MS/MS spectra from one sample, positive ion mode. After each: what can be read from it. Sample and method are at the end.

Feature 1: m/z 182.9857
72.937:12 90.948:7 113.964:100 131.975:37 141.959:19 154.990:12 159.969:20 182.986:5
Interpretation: Reads as inorganic or metal-containing ion. Eluted at 596 s.

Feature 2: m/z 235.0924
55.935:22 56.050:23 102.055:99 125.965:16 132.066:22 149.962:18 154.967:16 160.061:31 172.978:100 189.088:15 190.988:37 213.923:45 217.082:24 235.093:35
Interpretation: Ion formula C8H15N2O6+; adduct and structure open. Some main peaks are unassigned, so the spectrum may be mixed. Eluted at 597 s.

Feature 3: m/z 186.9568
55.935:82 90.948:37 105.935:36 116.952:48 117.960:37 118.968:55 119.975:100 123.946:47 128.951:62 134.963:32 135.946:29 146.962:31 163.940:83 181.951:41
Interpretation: Reads as inorganic or metal-containing ion. Eluted at 596 s.

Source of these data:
Organism: Rattus norvegicus
Acquired on: Q Exactive
Sample metadata: sex: male
Dataset: Nicotine Feeding Response Metabolomics
